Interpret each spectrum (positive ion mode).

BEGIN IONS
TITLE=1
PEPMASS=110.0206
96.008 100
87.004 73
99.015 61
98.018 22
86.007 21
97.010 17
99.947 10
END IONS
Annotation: Likely magnesium adduct ion: MgC2H4N3O+. A better scan would help confirm this. Retention time: 1.7 min.

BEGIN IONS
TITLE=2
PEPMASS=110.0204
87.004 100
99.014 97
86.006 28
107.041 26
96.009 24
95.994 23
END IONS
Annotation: Likely magnesium adduct ion: MgC2H4N3O+. A better scan would help confirm this. Retention time: 1.7 min.

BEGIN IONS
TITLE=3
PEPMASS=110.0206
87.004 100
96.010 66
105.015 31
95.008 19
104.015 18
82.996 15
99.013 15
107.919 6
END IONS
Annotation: Likely magnesium adduct ion: MgC2H4N3O+. A better scan would help confirm this. Retention time: 1.7 min.

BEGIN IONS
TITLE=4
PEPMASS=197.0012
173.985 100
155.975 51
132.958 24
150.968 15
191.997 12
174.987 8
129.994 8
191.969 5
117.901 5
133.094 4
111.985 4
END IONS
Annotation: Likely inorganic or metal-containing ion. Retention time: 1.7 min.

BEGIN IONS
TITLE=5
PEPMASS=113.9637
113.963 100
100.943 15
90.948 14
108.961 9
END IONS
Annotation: Likely iron adduct ion: FeC2H4NO+. Retention time: 1.7 min.

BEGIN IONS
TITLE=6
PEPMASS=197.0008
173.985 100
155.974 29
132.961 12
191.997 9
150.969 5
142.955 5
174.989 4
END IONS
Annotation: Likely inorganic or metal-containing ion. Retention time: 1.8 min.

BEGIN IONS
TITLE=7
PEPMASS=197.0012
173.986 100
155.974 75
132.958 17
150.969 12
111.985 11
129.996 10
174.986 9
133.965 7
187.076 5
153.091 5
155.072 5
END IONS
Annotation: Likely inorganic or metal-containing ion. Retention time: 1.8 min.

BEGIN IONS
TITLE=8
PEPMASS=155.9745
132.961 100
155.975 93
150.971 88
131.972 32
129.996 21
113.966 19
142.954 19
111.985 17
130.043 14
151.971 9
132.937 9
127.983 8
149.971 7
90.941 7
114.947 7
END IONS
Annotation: Likely inorganic or metal-containing ion. Retention time: 1.8 min.

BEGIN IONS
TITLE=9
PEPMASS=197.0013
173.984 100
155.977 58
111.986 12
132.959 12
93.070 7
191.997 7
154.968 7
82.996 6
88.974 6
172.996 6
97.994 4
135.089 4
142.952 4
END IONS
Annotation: Likely inorganic or metal-containing ion. Retention time: 1.8 min.

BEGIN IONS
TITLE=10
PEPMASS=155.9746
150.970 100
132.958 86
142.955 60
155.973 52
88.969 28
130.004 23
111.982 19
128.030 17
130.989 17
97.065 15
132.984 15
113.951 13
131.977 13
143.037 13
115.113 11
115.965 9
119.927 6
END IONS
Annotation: Likely inorganic or metal-containing ion. A better scan would help confirm this. Retention time: 1.8 min.

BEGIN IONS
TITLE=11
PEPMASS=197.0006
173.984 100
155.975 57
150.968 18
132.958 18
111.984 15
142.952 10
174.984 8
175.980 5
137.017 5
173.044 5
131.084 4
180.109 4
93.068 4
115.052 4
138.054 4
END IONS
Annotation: Likely inorganic or metal-containing ion. Retention time: 1.8 min.

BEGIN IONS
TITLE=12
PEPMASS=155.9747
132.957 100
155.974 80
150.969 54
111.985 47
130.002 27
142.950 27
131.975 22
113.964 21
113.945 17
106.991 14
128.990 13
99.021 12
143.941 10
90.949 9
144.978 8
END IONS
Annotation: Likely inorganic or metal-containing ion. Retention time: 1.8 min.

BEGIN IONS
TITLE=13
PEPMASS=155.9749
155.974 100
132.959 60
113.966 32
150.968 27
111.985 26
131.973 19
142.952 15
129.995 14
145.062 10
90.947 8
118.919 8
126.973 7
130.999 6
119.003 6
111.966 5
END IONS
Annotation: Likely inorganic or metal-containing ion. Retention time: 1.9 min.

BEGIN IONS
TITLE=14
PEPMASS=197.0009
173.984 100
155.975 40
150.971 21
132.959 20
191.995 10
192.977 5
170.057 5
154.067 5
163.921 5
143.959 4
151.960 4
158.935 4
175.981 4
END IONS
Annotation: Likely inorganic or metal-containing ion. Retention time: 1.9 min.

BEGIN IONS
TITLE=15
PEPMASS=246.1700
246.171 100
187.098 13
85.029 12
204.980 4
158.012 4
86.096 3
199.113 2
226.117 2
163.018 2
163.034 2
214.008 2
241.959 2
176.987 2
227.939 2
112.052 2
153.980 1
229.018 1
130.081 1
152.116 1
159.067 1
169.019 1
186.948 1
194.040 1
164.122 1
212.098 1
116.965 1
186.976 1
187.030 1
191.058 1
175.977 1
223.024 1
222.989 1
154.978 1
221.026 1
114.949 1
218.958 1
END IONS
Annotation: The ion is C12H24NO4+. A better scan would help confirm this. Retention time: 1.9 min.

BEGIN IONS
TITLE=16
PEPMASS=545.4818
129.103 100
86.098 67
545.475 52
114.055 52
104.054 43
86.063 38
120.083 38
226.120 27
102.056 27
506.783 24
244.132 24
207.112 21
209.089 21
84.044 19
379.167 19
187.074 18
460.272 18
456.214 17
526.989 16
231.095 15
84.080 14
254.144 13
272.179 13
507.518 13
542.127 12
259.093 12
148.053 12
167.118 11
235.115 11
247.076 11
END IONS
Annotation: By mass alone: 129.103 C6H13N2O+, 114.055 C5H8NO2+, 84.080 C5H10N+, 84.044 C4H6NO+. Possible markers: 84.044 (glutamate or glutamine fragment). Retention time: 1.9 min.

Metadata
Organism: Mus musculus
Acquired on: maXis
Sample: health: autism spectrum disorder model
Title: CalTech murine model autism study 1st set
